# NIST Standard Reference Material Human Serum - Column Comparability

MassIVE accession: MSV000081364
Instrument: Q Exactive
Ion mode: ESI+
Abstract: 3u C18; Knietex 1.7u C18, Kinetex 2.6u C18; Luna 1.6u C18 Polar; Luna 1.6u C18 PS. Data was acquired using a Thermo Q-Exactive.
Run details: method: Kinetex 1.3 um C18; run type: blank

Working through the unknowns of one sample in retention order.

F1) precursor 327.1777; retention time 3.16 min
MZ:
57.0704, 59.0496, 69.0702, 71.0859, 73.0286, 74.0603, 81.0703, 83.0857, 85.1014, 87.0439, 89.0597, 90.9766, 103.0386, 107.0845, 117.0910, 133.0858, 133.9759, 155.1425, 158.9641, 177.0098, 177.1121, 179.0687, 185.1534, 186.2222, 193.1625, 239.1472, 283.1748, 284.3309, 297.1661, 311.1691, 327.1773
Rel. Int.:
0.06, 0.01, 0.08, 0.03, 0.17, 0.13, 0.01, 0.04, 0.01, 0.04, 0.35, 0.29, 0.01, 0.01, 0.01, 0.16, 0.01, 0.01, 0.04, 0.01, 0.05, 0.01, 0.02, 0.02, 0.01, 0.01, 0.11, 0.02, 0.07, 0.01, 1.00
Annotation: By mass alone: 133.0858 C6H13O3+, 89.0597 C4H9O2+, 87.0439 C4H7O2+, 83.0857 C6H11+, 74.0603 C3H8NO+, 73.0286 C3H5O2+, 71.0859 C5H11+, 69.0702 C5H9+, 57.0704 C4H9+.

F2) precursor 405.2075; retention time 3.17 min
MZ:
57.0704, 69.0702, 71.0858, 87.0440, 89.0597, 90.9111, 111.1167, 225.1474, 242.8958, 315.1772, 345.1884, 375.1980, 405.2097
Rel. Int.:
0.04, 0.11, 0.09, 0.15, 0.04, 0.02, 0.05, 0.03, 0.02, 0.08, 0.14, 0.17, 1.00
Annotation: Neutral losses: CH2O to 375.1980. By mass alone: 111.1167 C8H15+, 89.0597 C4H9O2+, 87.0440 C4H7O2+, 71.0858 C5H11+, 69.0702 C5H9+, 57.0704 C4H9+.

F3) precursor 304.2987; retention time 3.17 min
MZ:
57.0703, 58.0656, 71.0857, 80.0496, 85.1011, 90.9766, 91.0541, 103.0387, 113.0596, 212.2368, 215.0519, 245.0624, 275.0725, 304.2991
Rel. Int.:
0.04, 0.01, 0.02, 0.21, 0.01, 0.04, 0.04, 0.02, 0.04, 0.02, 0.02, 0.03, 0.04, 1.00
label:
C4H9+, C3H8N+, C5H11+, C5H6N+, C6H13+, -, C7H7+, -, -, C14H30N+ (loss of C7H8), -, -, -, precursor
Annotation: Tentatively Benzododecinium, CCCCCCCCCCCC[N+](C)(C)Cc1ccccc1 or a related isomer (C21H38N, [M]+).
Chance of each structure for C21H38N [M]+: 0.33 Benzododecinium, CCCCCCCCCCCC[N+](C)(C)Cc1ccccc1; 0.10 Cetylpyridinium, CCCCCCCCCCCCCCCC[n+]1ccccc1; 0.57 not listed

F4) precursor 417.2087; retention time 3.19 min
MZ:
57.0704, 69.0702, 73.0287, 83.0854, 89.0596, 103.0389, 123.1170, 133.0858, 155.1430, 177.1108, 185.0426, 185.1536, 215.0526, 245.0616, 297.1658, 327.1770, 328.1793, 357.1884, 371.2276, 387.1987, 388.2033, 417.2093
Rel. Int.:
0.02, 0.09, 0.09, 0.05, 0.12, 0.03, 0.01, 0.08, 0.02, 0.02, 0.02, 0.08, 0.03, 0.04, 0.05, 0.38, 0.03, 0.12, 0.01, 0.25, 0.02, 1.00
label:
C4H9+, C5H9+, C3H5O2+, C6H11+, C4H9O2+, C4H7O3+, -, C6H13O3+, C10H19O+, -, C6H10NaO5+, C11H21O2+, C7H12NaO6+, -, -, C15H28NaO6+ (loss of C3H6O3), -, C16H30NaO7+ (loss of C2H4O2), -, C17H32NaO8+ (loss of CH2O), -, precursor
Annotation: Likely formula C18H34O9 ([M+Na]+, ion C18H34NaO9+). This ion alone may not settle the call.

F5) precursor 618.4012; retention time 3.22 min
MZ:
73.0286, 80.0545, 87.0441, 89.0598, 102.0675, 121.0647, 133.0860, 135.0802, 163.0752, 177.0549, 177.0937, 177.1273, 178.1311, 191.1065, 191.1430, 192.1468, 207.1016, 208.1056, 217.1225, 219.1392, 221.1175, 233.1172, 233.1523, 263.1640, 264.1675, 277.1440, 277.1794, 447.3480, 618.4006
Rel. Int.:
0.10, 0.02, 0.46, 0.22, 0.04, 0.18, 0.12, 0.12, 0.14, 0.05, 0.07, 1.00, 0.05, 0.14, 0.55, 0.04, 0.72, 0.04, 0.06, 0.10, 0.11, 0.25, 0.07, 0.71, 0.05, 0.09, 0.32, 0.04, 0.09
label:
C3H5O2+, -, C4H7O2+, -, -, C8H9O+, -, C9H11O+, C10H11O2+, C10H9O3+, -, C12H17O+, -, C12H15O2+, C13H19O+, -, C12H15O3+, -, C14H17O2+, -, C13H17O3+, C14H17O3+, -, C16H23O3+, -, C16H21O4+, C17H25O3+, C28H47O4+, precursor
Annotation: Likely formula C35H52O8 ([M+NH4]+, ion C35H56NO8+). Likely class: Benzene and substituted derivatives.
Chance of each structure for C35H52O8 [M+NH4]+: 0.06 COc1c(C)cc(CCC(=O)OCCOCCOCCOC(=O)CCc2cc(C)c(O)c(C(C)(C)C)c2)cc1C(C)(C)C; 0.05 CCC(C)(C)c1cc(CCC(=O)OCCOCCOCCOC(=O)CCc2cc(C)c(O)c(C(C)(C)C)c2)cc(C)c1O (in silico); 0.03 Cc1cc(CCC(=O)OCCOCCOCCOC(=O)CCc2cc(C(C)(C)C)c(O)c(C)c2C)cc(C(C)(C)C)c1O (in silico); 0.86 not listed

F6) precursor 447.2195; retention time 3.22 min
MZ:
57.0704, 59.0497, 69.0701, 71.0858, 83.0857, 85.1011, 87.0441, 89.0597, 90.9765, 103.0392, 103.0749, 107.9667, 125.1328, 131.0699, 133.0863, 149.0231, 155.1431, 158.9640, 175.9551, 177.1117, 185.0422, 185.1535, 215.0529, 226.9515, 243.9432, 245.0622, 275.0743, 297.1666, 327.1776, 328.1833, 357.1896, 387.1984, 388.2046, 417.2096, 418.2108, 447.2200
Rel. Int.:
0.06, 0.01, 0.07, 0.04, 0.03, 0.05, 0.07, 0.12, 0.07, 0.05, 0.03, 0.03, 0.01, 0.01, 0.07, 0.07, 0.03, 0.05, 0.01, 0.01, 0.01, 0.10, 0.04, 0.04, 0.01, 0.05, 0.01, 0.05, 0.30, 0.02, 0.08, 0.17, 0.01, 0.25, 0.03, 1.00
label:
C4H9+, C3H7O+, C5H9+, C5H11+, C6H11+, C6H13+, C4H7O2+, C4H9O2+, -, C4H7O3+, C5H11O2+, -, -, -, C6H13O3+, C8H5O3+, C10H19O+, -, -, C8H17O4+, -, C11H21O2+, C7H12NaO6+, -, -, C8H14NaO7+, C9H16NaO8+, C14H26NaO5+, C15H28NaO6+, -, -, C17H32NaO8+ (loss of C2H4O2), -, C18H34NaO9+ (loss of CH2O), -, precursor
Annotation: Likely formula C19H36O10 ([M+Na]+, ion C19H36NaO10+). This ion alone may not settle the call.

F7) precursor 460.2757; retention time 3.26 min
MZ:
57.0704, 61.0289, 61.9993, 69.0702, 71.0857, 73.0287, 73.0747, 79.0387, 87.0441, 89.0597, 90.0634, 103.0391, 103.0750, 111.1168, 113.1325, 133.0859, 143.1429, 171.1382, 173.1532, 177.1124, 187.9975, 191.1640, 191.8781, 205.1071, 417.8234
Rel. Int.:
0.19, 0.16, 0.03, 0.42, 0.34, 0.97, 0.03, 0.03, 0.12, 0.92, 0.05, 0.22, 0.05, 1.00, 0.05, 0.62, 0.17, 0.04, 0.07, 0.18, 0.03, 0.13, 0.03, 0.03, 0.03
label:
C4H9+, C2H5O2+, -, C5H9+, C5H11+, C3H5O2+, -, -, C4H7O2+, C4H9O2+, -, C4H7O3+, C5H11O2+, C8H15+, C8H17+, C6H13O3+, C9H19O+, C10H19O2+, C10H21O2+, C8H17O4+, -, C10H23O3+, -, -, -
Annotation: Tentative composition C19H42NO11+.
Chance of each structure for C19H38O11 [M+NH4]+: 0.14 O=C(O)CCOCCOCCOCCOCCOCCOCCOCCOCCO; 0.05 O=COCCOCCOCCOCCOCCOCCOCCOCCOCCO (in silico); 0.81 not listed

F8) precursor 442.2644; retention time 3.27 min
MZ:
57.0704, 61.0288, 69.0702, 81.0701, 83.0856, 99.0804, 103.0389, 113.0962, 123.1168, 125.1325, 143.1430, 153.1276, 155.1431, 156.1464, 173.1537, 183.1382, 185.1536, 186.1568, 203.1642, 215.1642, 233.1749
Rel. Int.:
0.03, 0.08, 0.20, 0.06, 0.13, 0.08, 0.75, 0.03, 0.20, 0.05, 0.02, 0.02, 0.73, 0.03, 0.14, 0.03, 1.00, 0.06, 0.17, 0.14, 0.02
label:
-, C2H5O2+, C5H9+, C6H9+, C6H11+, C6H11O+, C4H7O3+, -, C9H15+, C9H17+, -, -, C10H19O+, -, C10H21O2+, -, C11H21O2+, -, C11H23O3+, C12H23O3+, -
Annotation: Likely formula C19H36O10 ([M+NH4]+, ion C19H40NO10+).

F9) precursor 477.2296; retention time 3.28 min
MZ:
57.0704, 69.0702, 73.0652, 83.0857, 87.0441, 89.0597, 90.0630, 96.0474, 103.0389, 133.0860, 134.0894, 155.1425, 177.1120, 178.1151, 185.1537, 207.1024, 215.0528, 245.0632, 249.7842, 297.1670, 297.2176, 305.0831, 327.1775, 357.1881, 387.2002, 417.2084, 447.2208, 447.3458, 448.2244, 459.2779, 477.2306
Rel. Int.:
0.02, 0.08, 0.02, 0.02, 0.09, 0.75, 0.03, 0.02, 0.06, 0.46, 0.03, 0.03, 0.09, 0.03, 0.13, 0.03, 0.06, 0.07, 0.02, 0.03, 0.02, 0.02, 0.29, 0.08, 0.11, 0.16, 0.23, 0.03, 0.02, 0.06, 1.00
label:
-, C5H9+, -, -, C4H7O2+, C4H9O2+, -, -, C4H7O3+, C6H13O3+, -, -, C8H17O4+, -, C11H21O2+, -, C7H12NaO6+, C8H14NaO7+, -, C14H26NaO5+, -, -, C15H28NaO6+, C16H30NaO7+, -, C18H34NaO9+ (loss of C2H4O2), C19H36NaO10+ (loss of CH2O), -, -, -, precursor
Annotation: Likely formula C20H38O11 ([M+Na]+, ion C20H38NaO11+). This ion alone may not settle the call.

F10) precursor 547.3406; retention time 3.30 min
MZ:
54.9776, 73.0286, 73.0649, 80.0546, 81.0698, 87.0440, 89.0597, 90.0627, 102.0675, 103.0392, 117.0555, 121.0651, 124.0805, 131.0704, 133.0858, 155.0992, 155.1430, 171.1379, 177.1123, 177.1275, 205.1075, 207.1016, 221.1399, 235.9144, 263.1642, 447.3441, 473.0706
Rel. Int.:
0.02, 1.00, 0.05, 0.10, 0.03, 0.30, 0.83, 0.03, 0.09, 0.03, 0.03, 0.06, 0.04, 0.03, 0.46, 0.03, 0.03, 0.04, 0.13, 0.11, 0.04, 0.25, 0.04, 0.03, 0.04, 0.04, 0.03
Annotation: By mass alone: 133.0858 C6H13O3+, 121.0651 C8H9O+, 89.0597 C4H9O2+, 87.0440 C4H7O2+, 73.0286 C3H5O2+.

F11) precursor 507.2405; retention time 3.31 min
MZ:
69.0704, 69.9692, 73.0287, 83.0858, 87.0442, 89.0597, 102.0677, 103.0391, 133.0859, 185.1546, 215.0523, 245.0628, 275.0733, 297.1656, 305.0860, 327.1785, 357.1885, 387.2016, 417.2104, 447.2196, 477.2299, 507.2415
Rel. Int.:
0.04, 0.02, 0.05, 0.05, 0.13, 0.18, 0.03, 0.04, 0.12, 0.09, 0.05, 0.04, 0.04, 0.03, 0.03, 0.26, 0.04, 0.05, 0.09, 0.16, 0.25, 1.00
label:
C5H9+, -, C3H5O2+, C6H11+, C4H7O2+, C4H9O2+, -, C4H7O3+, C6H13O3+, -, C7H12NaO6+, C8H14NaO7+, C9H16NaO8+, -, -, C15H28NaO6+, C16H30NaO7+, C19H31O8+, -, C19H36NaO10+ (loss of C2H4O2), C20H38NaO11+ (loss of CH2O), precursor
Annotation: Likely formula C21H40O12 ([M+Na]+, ion C21H40NaO12+). This ion alone may not settle the call.

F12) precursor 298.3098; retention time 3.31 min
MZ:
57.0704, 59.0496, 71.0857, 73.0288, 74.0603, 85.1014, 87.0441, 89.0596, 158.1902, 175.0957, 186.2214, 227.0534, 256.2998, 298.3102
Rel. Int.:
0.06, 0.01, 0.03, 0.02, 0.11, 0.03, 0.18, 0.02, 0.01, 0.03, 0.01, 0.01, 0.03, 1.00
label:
C4H9+, C3H7O+, C5H11+, -, C3H8NO+, C6H13+, -, -, C10H24N+, -, C12H28N+, -, C17H38N+ (loss of C2H2O), precursor
Annotation: Ion formula C19H40NO+; adduct and structure open. This scan alone may not settle the call.
Chance of each structure for C19H39NO [M+H]+: 0.07 1-(hexadecylamino)propan-2-one, CCCCCCCCCCCCCCCCNCC(C)=O; 0.04 N-hexadecylpropanamide, CCCCCCCCCCCCCCCCNC(=O)CC; 0.04 N-hexadecyl-N-methylacetamide, CCCCCCCCCCCCCCCCN(C)C(C)=O; 0.85 not listed

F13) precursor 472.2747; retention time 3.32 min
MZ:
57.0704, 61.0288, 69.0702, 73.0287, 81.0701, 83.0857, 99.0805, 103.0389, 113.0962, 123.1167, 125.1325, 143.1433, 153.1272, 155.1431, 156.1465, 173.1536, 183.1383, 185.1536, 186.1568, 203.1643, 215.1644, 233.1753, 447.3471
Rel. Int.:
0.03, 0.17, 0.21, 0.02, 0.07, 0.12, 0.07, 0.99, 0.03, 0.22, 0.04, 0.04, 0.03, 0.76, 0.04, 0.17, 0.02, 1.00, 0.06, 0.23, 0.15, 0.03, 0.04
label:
-, C2H5O2+, C5H9+, -, C6H9+, C6H11+, C6H11O+, C4H7O3+, -, C9H15+, -, -, -, C10H19O+, -, C10H21O2+, -, C11H21O2+, -, C11H23O3+, C12H23O3+, -, -
Annotation: Likely formula C20H38O11 ([M+NH4]+, ion C20H42NO11+).

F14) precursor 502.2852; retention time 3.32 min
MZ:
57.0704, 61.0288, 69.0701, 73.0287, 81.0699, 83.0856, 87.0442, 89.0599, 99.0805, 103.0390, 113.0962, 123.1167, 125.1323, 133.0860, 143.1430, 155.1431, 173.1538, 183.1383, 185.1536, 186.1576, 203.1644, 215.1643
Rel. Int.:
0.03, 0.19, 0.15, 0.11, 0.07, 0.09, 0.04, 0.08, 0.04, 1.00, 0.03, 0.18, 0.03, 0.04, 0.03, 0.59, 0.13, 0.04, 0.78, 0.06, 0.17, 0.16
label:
-, C2H5O2+, C5H9+, C3H5O2+, C6H9+, C6H11+, -, C4H9O2+, C6H11O+, C4H7O3+, -, C9H15+, -, -, -, C10H19O+, C10H21O2+, C11H19O2+, C11H21O2+, -, C11H23O3+, C12H23O3+
Annotation: Likely formula C21H40O12 ([M+NH4]+, ion C21H44NO12+).

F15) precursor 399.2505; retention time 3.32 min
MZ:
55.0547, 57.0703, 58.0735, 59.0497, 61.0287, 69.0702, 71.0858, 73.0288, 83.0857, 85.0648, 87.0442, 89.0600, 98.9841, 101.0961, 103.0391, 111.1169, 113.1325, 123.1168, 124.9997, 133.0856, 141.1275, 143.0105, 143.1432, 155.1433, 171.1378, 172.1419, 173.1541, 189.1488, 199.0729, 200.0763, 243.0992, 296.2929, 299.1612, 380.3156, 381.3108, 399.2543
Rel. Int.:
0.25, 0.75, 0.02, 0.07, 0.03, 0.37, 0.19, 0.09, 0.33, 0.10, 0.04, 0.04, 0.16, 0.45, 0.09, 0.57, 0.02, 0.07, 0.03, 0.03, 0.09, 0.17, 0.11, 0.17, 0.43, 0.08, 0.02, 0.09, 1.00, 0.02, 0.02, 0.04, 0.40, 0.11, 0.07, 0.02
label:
C4H7+, C4H9+, -, C3H7O+, -, C5H9+, C5H11+, C3H5O2+, C6H11+, C5H9O+, C4H7O2+, -, H4O4P+, C6H13O+, C4H7O3+, C8H15+, -, C9H15+, -, -, C9H17O+, C2H8O5P+, C9H19O+, C10H19O+, C10H19O2+, -, -, C10H21O3+, C6H16O5P+, -, -, -, C12H28O6P+, -, -, precursor
Annotation: Likely Tri(butoxyethyl)phosphate, CCCCOCCOP(=O)(OCCOCCCC)OCCOCCCC or a close isomer (C18H39O7P, [M+H]+).
Chance of each structure for C18H39O7P [M+H]+: 0.47 Tri(butoxyethyl)phosphate, CCCCOCCOP(=O)(OCCOCCCC)OCCOCCCC; 0.53 not listed
